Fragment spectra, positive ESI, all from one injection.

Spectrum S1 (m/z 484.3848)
[83.0862 9] "C6H11+"
[85.1018 39] "C6H13+"
[89.0603 100] "C4H9O2+"
[99.1172 5] "C7H15+"
[117.0910 5] "C6H13O2+"
[133.0859 67] "C6H13O3+"
[141.1633 5]
[177.1120 20] "C8H17O4+"
[327.2006 6]
[467.3571 5]
Result: [M+NH4]+ of C24H50O8; a weak lead is CCCCCCCCCCOCCOCCOCCOCCOCCOCCOCCO or something close to it. Retention time: 1.6 min.
Candidates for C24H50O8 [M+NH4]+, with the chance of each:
  CCCCCCCCCCOCCOCCOCCOCCOCCOCCOCCO (0.54)
  not listed (0.46)

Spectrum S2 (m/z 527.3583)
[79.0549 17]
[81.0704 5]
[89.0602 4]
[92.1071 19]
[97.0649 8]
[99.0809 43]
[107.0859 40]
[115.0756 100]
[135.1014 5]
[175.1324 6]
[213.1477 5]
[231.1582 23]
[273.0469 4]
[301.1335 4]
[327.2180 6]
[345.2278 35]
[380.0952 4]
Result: Fragments with one fitting formula: 115.0756 C6H11O2+, 107.0859 C8H11+, 99.0809 C6H11O+, 97.0649 C6H9O+, 81.0704 C6H9+, 79.0549 C6H7+. No confident formula. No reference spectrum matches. Retention time: 1.6 min.

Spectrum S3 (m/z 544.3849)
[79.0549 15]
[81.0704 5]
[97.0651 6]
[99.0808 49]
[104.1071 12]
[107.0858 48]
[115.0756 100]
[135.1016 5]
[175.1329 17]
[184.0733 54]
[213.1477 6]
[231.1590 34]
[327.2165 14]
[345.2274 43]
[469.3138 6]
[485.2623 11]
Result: Fragments with one fitting formula: 115.0756 C6H11O2+, 107.0858 C8H11+, 104.1071 C5H14NO+, 99.0808 C6H11O+, 97.0651 C6H9O+, 79.0549 C6H7+. No confident formula. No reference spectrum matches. Retention time: 1.7 min.

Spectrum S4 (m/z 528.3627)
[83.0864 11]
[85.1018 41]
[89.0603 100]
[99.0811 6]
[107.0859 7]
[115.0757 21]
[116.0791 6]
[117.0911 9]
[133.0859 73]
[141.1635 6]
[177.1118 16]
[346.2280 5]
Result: Fragments with one fitting formula: 117.0911 C6H13O2+, 115.0757 C6H11O2+, 107.0859 C8H11+, 99.0811 C6H11O+, 89.0603 C4H9O2+, 85.1018 C6H13+, 83.0864 C6H11+. Often a marker: 89.0603 (polyethylene glycol unit); isomers are possible. No confident formula. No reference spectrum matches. Retention time: 1.7 min.

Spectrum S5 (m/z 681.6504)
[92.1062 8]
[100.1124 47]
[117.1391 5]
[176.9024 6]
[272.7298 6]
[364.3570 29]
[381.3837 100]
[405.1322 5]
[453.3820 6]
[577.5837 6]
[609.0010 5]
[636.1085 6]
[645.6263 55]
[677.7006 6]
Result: The ion is C42H85N2O4+. Retention time: 1.7 min.

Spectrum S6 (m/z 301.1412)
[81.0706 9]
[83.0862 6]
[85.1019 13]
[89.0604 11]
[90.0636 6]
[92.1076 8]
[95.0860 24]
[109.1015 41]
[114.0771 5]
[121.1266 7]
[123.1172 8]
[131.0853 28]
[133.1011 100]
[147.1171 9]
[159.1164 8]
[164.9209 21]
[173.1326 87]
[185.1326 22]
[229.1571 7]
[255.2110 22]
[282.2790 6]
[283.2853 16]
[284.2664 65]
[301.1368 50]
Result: Fragments with one fitting formula: 173.1326 C13H17+, 147.1171 C11H15+, 123.1172 C9H15+, 109.1015 C8H13+, 95.0860 C7H11+, 89.0604 C4H9O2+, 85.1019 C6H13+, 83.0862 C6H11+, 81.0706 C6H9+. No confident formula. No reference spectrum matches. Retention time: 1.7 min.

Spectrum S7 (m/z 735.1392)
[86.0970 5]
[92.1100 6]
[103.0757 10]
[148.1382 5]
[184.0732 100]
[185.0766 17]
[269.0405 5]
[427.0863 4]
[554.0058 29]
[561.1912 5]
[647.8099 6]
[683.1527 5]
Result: Fragments with one fitting formula: 103.0757 C5H11O2+, 86.0970 C5H12N+. No confident formula. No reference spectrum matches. Retention time: 1.8 min.

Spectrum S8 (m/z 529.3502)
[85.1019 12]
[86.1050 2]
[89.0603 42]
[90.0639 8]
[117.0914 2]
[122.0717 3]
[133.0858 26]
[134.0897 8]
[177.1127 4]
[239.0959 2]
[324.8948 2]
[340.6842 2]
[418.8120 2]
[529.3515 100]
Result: Fragments with one fitting formula: 122.0717 C6H8N3+, 89.0603 C4H9O2+, 85.1019 C6H13+. Often a marker: 89.0603 (polyethylene glycol unit); isomers are possible. No confident formula. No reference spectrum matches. Retention time: 1.8 min.

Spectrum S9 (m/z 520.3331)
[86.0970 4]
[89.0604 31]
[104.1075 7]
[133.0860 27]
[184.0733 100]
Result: Fragments with one fitting formula: 133.0860 C6H13O3+, 104.1075 C5H14NO+, 89.0604 C4H9O2+. Often a marker: 133.0860 (polyethylene glycol unit), 89.0604 (polyethylene glycol unit); isomers are possible. No confident formula. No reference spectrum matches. Retention time: 1.8 min.

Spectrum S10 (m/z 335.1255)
[83.0861 5] "C6H11+"
[85.1018 46] "C6H13+"
[89.0603 100]
[107.0707 8] "C4H11O3+"
[133.0859 41]
[149.0230 6] "C8H5O3+ (loss of C11H15NaO)"
[151.0967 5]
[177.1118 5]
[195.1226 20]
[335.1239 10] "C19H20NaO4+ (precursor)"
Result: [M+Na]+ of C19H20O4; a weak lead is c1cc(OCC2CO2)ccc1Cc1ccc(OCC2CO2)cc1 or something close to it. Another ion of the same compound would help confirm this. Retention time: 1.8 min.

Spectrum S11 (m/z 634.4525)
[85.1016 35] "C6H13+"
[87.0447 9] "C4H7O2+"
[89.0603 100] "C4H9O2+"
[91.0549 4] "C7H7+"
[92.1047 8]
[92.1103 11]
[121.0649 25] "C8H9O+"
[131.0701 5] "C6H11O3+"
[133.0861 71] "C6H13O3+"
[147.0806 8] "C10H11O+"
[158.9635 6]
[165.0906 10] "C10H13O2+"
[177.1121 8] "C8H17O4+"
[182.1545 5] "C11H20NO+"
[209.1168 7]
[247.2055 37]
[291.2314 52]
[331.6519 5]
[456.4849 5]
Result: Tentatively Nonoxynol-9, CCCCCCCCCc1ccc(OCCOCCOCCOCCOCCOCCOCCOCCOCCO)cc1 (C33H60O10, [M+NH4]+). Retention time: 1.9 min.
Candidates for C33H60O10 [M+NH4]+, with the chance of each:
  Nonoxynol-9, CCCCCCCCCc1ccc(OCCOCCOCCOCCOCCOCCOCCOCCOCCO)cc1 (0.52)
  CCCCCCC(C)(C)c1ccc(OCCOCCOCCOCCOCCOCCOCCOCCOCCO)cc1 (0.08)
  CCC(C)CC(C)(CC)c1ccc(OCCOCCOCCOCCOCCOCCOCCOCCOCCO)cc1 (0.06)
  CCC(C)CCC(CC)c1ccc(OCCOCCOCCOCCOCCOCCOCCOCCOCCO)cc1 (0.06)
  not listed (0.28)

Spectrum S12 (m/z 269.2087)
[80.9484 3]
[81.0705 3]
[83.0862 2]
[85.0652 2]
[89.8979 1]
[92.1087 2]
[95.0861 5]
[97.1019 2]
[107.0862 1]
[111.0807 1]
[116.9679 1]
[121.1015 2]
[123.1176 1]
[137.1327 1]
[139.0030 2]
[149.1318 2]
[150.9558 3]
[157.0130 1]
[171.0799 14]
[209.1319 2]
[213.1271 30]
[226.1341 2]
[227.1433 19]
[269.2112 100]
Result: No confident formula. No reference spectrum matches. Retention time: 1.9 min.

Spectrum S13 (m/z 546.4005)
[80.9483 6]
[85.1017 18] "C6H13+"
[87.0447 13] "C4H7O2+"
[89.0603 100]
[91.0547 5] "C7H7+"
[92.1069 15]
[107.0494 5] "C7H7O+"
[121.0651 32] "C8H9O+"
[133.0649 5] "C9H9O+"
[133.0859 64]
[147.0804 13] "C10H11O+"
[165.0910 35] "C10H13O2+"
[177.1120 16]
[184.0735 13] "C9H12O4+•"
[209.1162 8]
[247.2049 40]
[291.2311 49]
[344.9480 4]
[382.9331 4]
[403.2336 7] "C20H35O8+ (loss of C9H21N)"
Result: [M+NH4]+ of C29H52O8; a weak lead is CCCCCCCCCc1ccc(OCCOCCOCCOCCOCCOCCOCCO)cc1 or something close to it. Retention time: 2.0 min.
Candidates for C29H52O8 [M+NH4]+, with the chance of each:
  CCCCCCCCCc1ccc(OCCOCCOCCOCCOCCOCCOCCO)cc1 (0.21)
  CCCCCCC(C)(C)c1ccc(OCCOCCOCCOCCOCCOCCOCCO)cc1 (0.18)
  not listed (0.61)

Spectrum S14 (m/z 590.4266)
[85.1019 31] "C6H13+"
[87.0447 8] "C4H7O2+"
[89.0603 100]
[92.1053 9]
[92.1104 13]
[121.0653 23] "C8H9O+"
[122.0251 6]
[133.0858 66]
[147.0797 11]
[165.0908 13] "C10H13O2+"
[177.1116 7]
[234.0106 7]
[247.2056 36] "C17H27O+"
[260.0538 7]
[291.2311 26]
Result: [M+NH4]+ of C31H56O9; a weak lead is CCCCCCCCCc1ccc(OCCOCCOCCOCCOCCOCCOCCOCCO)cc1 or something close to it. Retention time: 2.0 min.
Candidates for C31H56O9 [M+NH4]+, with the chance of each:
  CCCCCCCCCc1ccc(OCCOCCOCCOCCOCCOCCOCCOCCO)cc1 (0.15)
  CCCCCCC(C)(C)c1ccc(OCCOCCOCCOCCOCCOCCOCCOCCO)cc1 (0.15)
  not listed (0.70)

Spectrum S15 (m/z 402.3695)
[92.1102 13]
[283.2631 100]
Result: Tentative formulas, best first: C22H48N3O3+ 0.15. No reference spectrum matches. Retention time: 2.0 min.

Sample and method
Species: Homo sapiens
MS platform: Exactive (Thermo Scientific)
Strain: HepG2
Extract: chloroform/methanol
Material: hepatoma cells
Treatment: untreated control
Data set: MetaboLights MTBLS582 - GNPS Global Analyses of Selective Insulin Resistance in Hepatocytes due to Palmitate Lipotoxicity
